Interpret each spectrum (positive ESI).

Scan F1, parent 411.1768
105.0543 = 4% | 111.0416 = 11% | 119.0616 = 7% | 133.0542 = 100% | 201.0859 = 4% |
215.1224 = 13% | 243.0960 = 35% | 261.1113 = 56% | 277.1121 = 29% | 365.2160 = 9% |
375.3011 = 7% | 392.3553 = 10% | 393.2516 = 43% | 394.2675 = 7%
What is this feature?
Best ion formula, uncertain: C24H27O6+. Some main peaks are unassigned, so the spectrum may be mixed. Eluted at 677 s.

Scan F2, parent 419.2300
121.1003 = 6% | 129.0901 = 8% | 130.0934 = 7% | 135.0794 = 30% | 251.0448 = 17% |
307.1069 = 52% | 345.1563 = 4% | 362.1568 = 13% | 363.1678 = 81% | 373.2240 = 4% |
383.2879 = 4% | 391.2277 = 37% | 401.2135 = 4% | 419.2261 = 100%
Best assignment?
Neutral losses: C4H8 to 363.1678. Fragments with one fitting formula: 129.0901 C7H13O2+, 121.1003 C9H13+. No formula scored well. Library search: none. Eluted at 1341 s.

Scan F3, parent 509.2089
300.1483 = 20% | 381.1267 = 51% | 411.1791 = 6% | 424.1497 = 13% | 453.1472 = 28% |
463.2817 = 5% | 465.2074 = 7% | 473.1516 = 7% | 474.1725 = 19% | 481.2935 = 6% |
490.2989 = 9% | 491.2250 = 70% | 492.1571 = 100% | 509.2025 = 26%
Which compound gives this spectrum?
Neutral losses: H2O + NH3 to 474.1725, C4H8 to 453.1472. No formula scored well. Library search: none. Eluted at 584 s.

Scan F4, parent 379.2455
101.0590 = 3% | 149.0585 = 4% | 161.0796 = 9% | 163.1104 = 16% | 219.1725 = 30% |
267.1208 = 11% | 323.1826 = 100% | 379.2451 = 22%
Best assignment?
Best ion formula, uncertain: C22H35O5+. Estimated probability 0.81. Eluted at 645 s.
Candidates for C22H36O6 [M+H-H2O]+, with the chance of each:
  CC(C)(C)c1cc(CCC(=O)OCC(CO)(CO)CO)cc(C(C)(C)C)c1O: 30%
  something else: 70%
Peak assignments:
  379.2451 C22H35O5+ (precursor)
  323.1826 C18H27O5+
  267.1208 C14H19O5+
  219.1725 C15H23O+
  163.1104 C11H15O+
  161.0796 C7H13O4+

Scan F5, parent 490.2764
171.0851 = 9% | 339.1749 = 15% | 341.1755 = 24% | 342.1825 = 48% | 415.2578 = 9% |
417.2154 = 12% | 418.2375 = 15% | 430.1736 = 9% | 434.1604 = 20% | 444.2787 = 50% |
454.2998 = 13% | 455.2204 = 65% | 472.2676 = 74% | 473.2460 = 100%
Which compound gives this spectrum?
Best ion formula, uncertain: C27H40NO7+. Eluted at 738 s.

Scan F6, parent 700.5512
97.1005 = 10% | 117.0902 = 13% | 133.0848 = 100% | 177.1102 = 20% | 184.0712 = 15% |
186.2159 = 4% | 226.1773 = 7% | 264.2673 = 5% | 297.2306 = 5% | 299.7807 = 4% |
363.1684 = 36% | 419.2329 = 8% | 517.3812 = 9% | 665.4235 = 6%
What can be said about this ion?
[M+NH4]+ of C36H74O11; a weak lead is CCCCCCCCCCCCCCCCOCCOCCOCCOCCOCCOCCOCCOCCOCCOCCO or something close to it. Estimated probability 0.51. Eluted at 1376 s.
Candidates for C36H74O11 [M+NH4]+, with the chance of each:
  CCCCCCCCCCCCCCCCOCCOCCOCCOCCOCCOCCOCCOCCOCCOCCO: 39%
  CCCCCCCCOCCOCCOCCOCCOCCOCCOCCOCCOCCOCCOCCCCCCCC: 4%
  CCCCCCCCCCCCOCCOCCOCCOCCOCCOCCOCCOCCOCCOCCOCCCC: 3%
  CCCCCCCCCCOCCOCCOCCOCCOCCOCCOCCOCCOCCOCCOCCCCCC: 3%
  CCCCCCCCCCCCOCC(CC)OCC(CC)OCCOCCOCCOCCOCCOCCOCCOCCO: 3%
  something else: 48%
Peak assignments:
  264.2673 C18H34N+
  226.1773 C13H24NO2+
  184.0712 C9H12O4+•
  177.1102 C8H17O4+
  133.0848 C6H13O3+
  117.0902 C6H13O2+
  97.1005 C7H13+

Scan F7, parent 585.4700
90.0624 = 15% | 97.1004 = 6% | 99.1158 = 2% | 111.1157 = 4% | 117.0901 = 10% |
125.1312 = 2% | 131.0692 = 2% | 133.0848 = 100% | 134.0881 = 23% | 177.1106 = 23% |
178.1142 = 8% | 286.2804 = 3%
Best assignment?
Fragments with one fitting formula: 97.1004 C7H13+. Tentative formulas, best first: C34H65O7+ 0.10. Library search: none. Eluted at 1206 s.

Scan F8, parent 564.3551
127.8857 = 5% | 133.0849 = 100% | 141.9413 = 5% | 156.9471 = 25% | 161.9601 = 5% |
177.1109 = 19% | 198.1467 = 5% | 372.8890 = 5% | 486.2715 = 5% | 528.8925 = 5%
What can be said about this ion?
Likely dodecaethylene glycol, OCCOCCOCCOCCOCCOCCOCCOCCOCCOCCOCCOCCO (C24H50O13, [M+NH4]+). Estimated probability 0.76. Eluted at 270 s.
Candidates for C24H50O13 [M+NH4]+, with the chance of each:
  dodecaethylene glycol, OCCOCCOCCOCCOCCOCCOCCOCCOCCOCCOCCOCCO: 76%
  OCCOCCOCCOCCOCCOCCCCOCCOCCOCCOCCOCCOO: 4%
  something else: 20%
Peak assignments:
  198.1467 C11H20NO2+
  177.1109 C8H17O4+
  133.0849 C6H13O3+

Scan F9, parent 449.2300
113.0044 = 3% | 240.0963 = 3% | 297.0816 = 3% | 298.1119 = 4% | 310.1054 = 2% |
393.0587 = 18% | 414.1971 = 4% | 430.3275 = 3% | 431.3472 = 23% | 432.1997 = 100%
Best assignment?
Tentative formulas, best first: C20H37N2O7S+ 0.09. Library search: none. Eluted at 608 s.

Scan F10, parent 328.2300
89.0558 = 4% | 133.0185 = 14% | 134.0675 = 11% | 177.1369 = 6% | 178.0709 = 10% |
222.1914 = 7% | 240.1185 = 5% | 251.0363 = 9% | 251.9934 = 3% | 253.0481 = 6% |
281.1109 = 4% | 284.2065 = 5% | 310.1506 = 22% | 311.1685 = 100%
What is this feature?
Best ion formula, uncertain: C14H34NO7+. Another ion of the same compound would help confirm this. Some main peaks are unassigned, so the spectrum may be mixed. Eluted at 279 s.

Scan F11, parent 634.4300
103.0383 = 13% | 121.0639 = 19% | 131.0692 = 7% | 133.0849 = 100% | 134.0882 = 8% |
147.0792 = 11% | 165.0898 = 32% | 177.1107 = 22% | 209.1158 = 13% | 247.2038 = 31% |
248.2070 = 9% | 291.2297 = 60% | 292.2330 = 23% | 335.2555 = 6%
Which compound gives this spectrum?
Fragments with one fitting formula: 133.0849 C6H13O3+, 121.0639 C8H9O+, 103.0383 C4H7O3+. Commonly read as 133.0849 (polyethylene glycol unit), though other structures fit. No formula scored well. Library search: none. Eluted at 870 s.

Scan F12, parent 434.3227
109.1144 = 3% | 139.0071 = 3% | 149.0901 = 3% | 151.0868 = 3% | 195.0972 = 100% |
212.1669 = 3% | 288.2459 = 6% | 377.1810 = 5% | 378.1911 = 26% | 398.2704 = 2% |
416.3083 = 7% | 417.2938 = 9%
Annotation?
Best ion formula, uncertain: C26H44NO4+. Some main peaks are unassigned, so the spectrum may be mixed. Eluted at 1537 s.

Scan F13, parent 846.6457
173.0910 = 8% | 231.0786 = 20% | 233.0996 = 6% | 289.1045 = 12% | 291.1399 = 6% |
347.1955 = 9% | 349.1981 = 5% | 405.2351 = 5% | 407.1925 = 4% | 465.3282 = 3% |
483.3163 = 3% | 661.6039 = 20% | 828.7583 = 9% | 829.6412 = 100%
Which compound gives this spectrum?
Best ion formula, uncertain: C43H92NO14+. This scan alone may not settle the call. Eluted at 1072 s.

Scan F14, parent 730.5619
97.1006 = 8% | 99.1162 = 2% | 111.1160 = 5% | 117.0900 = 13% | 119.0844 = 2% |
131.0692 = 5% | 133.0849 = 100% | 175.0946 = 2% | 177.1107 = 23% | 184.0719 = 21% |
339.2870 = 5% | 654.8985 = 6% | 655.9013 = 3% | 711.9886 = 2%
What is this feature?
[M+NH4]+ of C37H76O12; a weak lead is CCCCCCCCCCCCCCCOCCOCCOCCOCCOCCOCCOCCOCCOCCOCCOCCO or something close to it. Estimated probability 0.55. Eluted at 1256 s.
Candidates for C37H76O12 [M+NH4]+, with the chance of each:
  CCCCCCCCCCCCCCCOCCOCCOCCOCCOCCOCCOCCOCCOCCOCCOCCO: 55%
  something else: 45%
Peak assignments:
  339.2870 C21H39O3+
  184.0719 C9H12O4+•
  177.1107 C8H17O4+
  133.0849 C6H13O3+
  131.0692 C6H11O3+
  117.0900 C6H13O2+
  111.1160 C8H15+
  97.1006 C7H13+

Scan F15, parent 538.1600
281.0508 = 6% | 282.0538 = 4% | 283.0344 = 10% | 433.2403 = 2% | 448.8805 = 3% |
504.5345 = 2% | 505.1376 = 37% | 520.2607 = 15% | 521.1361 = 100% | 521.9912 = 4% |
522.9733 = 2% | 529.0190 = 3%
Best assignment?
Neutral losses: NH3 to 521.1361. Tentative formulas, best first: C27H28N3O7S+ 0.35; C21H27F3N3O10+ 0.15. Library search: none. Eluted at 291 s.

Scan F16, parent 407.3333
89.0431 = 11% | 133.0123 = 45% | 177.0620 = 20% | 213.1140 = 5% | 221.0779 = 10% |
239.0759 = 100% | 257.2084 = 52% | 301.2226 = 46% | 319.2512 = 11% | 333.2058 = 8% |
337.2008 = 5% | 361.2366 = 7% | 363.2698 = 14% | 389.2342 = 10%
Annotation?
Composition C22H47O6+; not identified further. This scan alone may not settle the call. Some main peaks are unassigned, so the spectrum may be mixed. Eluted at 1064 s.

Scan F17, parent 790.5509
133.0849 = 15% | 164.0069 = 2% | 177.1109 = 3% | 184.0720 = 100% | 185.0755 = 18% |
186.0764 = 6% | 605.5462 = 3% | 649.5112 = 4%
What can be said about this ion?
Ion C42H81NO10P+, likely [M+H]+ of C42H80NO10P; structure open. This scan alone may not settle the call. Estimated probability 0.75. Eluted at 997 s.
Peak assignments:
  649.5112 C36H74O7P+
  184.0720 C5H15NO4P+

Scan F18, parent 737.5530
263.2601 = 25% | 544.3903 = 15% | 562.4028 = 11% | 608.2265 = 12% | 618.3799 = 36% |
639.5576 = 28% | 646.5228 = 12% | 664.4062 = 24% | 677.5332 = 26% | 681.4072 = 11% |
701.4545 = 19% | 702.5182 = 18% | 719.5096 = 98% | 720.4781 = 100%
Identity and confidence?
Neutral losses: H2O + NH3 to 702.5182, C2H4O2 to 677.5332. No formula scored well. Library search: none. Eluted at 1156 s.

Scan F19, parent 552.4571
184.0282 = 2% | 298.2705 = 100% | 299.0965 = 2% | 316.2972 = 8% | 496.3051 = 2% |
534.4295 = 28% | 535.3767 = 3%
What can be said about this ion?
Tentative formulas, best first: C33H62NO5+ 0.59. Under C33H62NO5+: assigned ions: 316.2972 C22H38N+, 298.2705 C18H36NO2+. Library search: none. Eluted at 1490 s.

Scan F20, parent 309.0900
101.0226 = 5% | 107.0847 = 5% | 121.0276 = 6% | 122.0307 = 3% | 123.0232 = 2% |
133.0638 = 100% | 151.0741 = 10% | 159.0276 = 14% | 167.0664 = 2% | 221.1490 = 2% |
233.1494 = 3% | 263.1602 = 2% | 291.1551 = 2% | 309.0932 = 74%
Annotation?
Fragments with one fitting formula: 107.0847 C8H11+. Tentative formulas, best first: C10H17N2O9+ 0.35. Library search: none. Eluted at 520 s.

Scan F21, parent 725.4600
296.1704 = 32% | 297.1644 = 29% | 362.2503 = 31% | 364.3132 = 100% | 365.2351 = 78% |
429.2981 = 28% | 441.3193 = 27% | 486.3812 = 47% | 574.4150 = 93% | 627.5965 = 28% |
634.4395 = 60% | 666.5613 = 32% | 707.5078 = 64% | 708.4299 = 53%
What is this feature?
Tentative formulas, best first: C37H65N4O10+ 0.16. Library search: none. Eluted at 999 s.

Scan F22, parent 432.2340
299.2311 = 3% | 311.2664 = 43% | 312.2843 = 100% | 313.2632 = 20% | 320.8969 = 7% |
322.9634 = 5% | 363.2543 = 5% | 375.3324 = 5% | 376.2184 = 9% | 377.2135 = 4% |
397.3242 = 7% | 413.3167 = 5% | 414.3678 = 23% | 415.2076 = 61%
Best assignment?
Neutral losses: NH3 to 415.2076. No formula scored well. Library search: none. Eluted at 1791 s.

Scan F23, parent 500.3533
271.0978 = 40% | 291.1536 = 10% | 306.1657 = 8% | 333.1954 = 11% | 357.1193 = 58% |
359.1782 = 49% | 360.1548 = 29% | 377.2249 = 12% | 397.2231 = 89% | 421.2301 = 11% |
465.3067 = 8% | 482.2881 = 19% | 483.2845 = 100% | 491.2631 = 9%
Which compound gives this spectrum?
Composition C27H50NO7+; not identified further. This scan alone may not settle the call. Some main peaks are unassigned, so the spectrum may be mixed. Eluted at 1040 s.

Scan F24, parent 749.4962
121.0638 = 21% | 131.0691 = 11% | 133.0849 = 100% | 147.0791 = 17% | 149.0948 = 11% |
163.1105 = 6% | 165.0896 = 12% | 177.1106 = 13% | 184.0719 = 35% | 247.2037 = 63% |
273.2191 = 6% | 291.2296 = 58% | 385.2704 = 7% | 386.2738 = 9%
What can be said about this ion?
Fragments with one fitting formula: 163.1105 C11H15O+, 133.0849 C6H13O3+. Commonly read as 133.0849 (polyethylene glycol unit), though other structures fit. Tentative formulas, best first: C39H73O13+ 0.24. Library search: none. Eluted at 856 s.

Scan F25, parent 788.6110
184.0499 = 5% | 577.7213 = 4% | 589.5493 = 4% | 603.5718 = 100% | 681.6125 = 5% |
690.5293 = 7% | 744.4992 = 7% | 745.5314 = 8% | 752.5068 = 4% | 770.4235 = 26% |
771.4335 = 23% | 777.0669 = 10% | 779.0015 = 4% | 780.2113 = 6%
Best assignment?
Best ion formula, uncertain: C44H87NO8P+. Estimated probability 0.56. Eluted at 142 s.
Peak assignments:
  603.5718 C43H73N+•

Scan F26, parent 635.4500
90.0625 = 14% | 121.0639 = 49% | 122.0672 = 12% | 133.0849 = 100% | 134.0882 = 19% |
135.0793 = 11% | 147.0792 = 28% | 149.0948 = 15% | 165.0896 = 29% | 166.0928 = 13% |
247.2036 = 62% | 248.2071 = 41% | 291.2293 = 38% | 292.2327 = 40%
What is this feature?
Fragments with one fitting formula: 133.0849 C6H13O3+, 121.0639 C8H9O+. Commonly read as 133.0849 (polyethylene glycol unit), though other structures fit. No formula scored well. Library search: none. Eluted at 934 s.

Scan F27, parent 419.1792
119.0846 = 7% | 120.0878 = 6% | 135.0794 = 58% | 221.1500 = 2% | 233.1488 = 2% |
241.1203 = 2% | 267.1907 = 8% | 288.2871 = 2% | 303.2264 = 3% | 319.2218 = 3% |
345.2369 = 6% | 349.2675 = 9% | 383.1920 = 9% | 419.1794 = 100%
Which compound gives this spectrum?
Best ion formula, uncertain: C24H28NaO5+. Estimated probability 0.69. Eluted at 852 s.
Candidates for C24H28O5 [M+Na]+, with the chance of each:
  C#CCOCC(O)COc1ccc(C(C)(C)c2ccc(OCC3CO3)cc2)cc1: 49%
  something else: 51%
Peak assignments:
  419.1794 C24H28NaO5+ (precursor)
  135.0794 C9H11O+
  119.0846 C9H11+

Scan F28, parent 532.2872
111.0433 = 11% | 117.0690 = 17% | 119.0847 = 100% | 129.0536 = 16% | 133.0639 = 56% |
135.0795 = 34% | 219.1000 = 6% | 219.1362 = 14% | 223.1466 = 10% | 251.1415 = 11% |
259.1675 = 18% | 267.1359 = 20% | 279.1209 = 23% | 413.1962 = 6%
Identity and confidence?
Tentative formulas, best first: C29H42NO8+ 0.52. Under C29H42NO8+: fragment formulas: 279.1209 C15H19O5+, 267.1359 C18H19O2+, 259.1675 C17H23O2+, 251.1415 C18H19O+, 223.1466 C17H19+, 219.1362 C14H19O2+, 219.1000 C13H15O3+, 135.0795 C9H11O+, 133.0639 C9H9O+, 129.0536 C6H9O3+, 119.0847 C9H11+, 117.0690 C9H9+, 111.0433 C6H7O2+. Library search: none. Eluted at 721 s.

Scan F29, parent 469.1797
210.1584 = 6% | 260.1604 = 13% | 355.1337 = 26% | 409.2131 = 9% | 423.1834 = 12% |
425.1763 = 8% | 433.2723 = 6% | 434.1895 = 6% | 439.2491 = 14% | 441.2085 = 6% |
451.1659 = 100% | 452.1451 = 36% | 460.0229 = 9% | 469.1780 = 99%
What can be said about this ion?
Best ion formula, uncertain: C24H30NaO8+. Eluted at 484 s.

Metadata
Source: Homo sapiens
Instrument: LTQ Orbitrap Velos
Preparation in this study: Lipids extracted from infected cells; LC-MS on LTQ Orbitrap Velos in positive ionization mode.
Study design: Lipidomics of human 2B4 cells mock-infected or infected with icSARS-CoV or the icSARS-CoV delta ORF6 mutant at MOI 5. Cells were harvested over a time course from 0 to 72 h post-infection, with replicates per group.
Time: 12 h post-infection
Method: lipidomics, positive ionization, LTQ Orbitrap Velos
Treatment: icSARS-CoV delta ORF6 mutant infection
Strain: 2B4
Material: cells
Dose: MOI 5
Dataset: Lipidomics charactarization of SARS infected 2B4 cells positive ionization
